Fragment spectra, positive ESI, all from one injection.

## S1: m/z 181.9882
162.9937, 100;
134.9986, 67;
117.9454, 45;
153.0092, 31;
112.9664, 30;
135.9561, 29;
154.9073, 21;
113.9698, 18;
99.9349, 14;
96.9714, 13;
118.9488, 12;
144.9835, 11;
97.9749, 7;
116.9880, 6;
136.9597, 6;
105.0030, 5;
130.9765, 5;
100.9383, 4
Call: Reads as inorganic or metal-containing ion. Observed at 91 s.

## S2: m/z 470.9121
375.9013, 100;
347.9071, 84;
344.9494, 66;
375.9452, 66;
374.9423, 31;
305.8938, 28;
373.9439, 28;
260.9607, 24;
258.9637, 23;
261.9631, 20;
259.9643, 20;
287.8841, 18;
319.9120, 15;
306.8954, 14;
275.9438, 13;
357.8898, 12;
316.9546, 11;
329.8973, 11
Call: Reads as inorganic or metal-containing ion. Observed at 92 s.

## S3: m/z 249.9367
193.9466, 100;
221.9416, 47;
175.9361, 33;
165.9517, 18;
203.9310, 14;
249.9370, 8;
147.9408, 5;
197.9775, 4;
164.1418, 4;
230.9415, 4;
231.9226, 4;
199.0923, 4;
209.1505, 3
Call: Reads as inorganic or metal-containing ion. Observed at 92 s.

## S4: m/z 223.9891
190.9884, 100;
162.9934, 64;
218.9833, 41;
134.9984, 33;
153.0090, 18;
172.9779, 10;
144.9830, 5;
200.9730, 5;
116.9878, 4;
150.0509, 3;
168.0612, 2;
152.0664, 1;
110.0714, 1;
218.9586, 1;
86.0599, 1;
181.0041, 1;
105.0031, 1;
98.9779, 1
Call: Likely calcium adduct ion: CaC10H4N2O2+. Observed at 93 s.

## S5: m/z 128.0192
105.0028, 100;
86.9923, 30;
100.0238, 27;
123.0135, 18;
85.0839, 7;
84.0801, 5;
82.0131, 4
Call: Likely magnesium adduct ion: MgC3H6NO3+. Observed at 94 s.

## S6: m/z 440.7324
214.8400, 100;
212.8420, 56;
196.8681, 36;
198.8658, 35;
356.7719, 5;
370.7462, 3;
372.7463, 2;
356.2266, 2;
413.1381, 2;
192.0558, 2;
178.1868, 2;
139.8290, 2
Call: Reads as inorganic or metal-containing ion. Observed at 95 s.

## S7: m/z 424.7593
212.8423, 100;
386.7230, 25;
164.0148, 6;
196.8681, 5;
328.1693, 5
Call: Reads as inorganic or metal-containing ion. Observed at 95 s.

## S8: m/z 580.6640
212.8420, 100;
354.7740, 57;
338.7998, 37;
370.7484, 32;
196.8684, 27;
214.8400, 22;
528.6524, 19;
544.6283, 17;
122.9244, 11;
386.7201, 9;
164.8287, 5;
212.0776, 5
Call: Reads as inorganic or metal-containing ion. Observed at 95 s.

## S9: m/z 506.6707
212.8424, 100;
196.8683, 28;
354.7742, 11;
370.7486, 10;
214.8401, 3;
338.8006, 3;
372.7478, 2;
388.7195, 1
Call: Reads as inorganic or metal-containing ion. Observed at 96 s.

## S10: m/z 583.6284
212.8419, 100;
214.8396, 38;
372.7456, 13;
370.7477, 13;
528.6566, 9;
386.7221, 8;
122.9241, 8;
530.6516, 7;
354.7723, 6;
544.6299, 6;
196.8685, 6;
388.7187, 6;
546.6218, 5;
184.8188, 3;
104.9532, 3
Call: Reads as inorganic or metal-containing ion. Observed at 96 s.

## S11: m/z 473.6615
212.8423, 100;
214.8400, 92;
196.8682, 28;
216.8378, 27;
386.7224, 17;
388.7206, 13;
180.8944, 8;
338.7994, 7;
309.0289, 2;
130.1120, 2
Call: Reads as inorganic or metal-containing ion. Observed at 96 s.

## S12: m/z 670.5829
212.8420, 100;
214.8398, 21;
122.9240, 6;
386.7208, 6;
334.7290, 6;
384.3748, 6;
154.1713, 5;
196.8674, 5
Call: Reads as inorganic or metal-containing ion. Observed at 96 s.

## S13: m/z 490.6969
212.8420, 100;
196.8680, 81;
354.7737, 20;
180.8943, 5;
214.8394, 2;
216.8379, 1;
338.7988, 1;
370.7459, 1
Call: Reads as inorganic or metal-containing ion. Observed at 96 s.

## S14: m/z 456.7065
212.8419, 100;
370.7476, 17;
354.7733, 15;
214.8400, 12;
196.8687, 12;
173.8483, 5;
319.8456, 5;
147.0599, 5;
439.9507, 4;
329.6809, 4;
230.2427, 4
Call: Reads as inorganic or metal-containing ion. Observed at 97 s.

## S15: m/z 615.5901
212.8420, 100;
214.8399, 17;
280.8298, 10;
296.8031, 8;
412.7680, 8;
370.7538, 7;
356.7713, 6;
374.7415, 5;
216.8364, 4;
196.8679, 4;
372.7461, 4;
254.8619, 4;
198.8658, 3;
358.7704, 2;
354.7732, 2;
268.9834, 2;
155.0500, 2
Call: Reads as inorganic or metal-containing ion. Observed at 97 s.

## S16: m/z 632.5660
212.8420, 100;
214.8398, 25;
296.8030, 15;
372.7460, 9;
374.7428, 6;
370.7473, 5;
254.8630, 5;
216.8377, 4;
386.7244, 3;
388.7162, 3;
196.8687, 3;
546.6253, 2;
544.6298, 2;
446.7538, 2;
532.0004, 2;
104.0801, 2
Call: Reads as inorganic or metal-containing ion. Observed at 97 s.

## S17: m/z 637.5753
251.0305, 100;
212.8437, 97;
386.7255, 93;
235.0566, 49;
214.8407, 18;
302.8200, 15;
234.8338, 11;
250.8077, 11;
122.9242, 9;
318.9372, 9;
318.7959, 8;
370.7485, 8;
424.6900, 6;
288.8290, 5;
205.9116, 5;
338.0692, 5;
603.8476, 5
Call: Reads as inorganic or metal-containing ion. Observed at 98 s.

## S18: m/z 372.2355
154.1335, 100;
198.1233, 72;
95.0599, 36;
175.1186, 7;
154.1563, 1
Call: Low-mass fragments fit 154.1335 C8H16N3+, 95.0599 C5H7N2+. Candidate ion formulas, none certain: C15H30N7O4+, score 0.11. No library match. Observed at 98 s.

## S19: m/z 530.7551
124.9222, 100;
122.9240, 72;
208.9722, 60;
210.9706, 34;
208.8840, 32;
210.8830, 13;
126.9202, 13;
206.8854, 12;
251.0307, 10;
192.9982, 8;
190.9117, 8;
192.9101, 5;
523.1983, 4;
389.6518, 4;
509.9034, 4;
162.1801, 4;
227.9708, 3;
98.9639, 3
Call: Reads as inorganic or metal-containing ion. Observed at 99 s.

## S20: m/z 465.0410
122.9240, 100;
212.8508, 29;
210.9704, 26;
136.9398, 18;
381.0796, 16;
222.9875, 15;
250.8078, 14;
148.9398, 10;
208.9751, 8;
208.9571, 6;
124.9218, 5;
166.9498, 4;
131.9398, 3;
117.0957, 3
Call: Reads as inorganic or metal-containing ion. Observed at 101 s.

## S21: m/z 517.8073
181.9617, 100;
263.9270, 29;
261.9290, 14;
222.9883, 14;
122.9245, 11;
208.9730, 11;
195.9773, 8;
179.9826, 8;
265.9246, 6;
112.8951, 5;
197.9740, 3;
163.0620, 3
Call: Reads as inorganic or metal-containing ion. Observed at 101 s.

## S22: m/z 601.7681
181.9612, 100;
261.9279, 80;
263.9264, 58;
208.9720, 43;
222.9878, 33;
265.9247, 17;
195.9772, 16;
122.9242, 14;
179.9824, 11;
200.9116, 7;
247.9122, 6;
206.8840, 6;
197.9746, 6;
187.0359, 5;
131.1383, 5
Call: Reads as inorganic or metal-containing ion. Observed at 101 s.

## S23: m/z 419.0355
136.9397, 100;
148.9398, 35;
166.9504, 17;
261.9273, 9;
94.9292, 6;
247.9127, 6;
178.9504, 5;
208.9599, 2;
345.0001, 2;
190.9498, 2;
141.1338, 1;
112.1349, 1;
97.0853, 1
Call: Reads as inorganic or metal-containing ion. Observed at 101 s.

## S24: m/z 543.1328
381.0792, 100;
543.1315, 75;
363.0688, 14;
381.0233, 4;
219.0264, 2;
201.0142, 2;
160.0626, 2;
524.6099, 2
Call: Ion formula probably C21H28NaO15+. Observed at 103 s.
Fragment ions: 381.0792 C15H18NaO10+; 543.1315 C21H28NaO15+ (precursor)

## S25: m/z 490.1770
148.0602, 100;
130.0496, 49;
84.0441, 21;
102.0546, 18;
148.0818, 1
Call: Likely magnesium adduct ion: MgC17H30N4O11+. Observed at 103 s.

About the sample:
Species: Sorghum bicolor
Mass spectrometer: Orbitrap Fusion
Preparation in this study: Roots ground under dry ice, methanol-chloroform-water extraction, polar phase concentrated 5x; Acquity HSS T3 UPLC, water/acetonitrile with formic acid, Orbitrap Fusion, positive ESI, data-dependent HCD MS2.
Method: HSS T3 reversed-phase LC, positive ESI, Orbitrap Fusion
Material: root
Strain: accession PI29
Title: Sorghum Root Metabolomics
Keywords: Sorghum, root, plant
Accession: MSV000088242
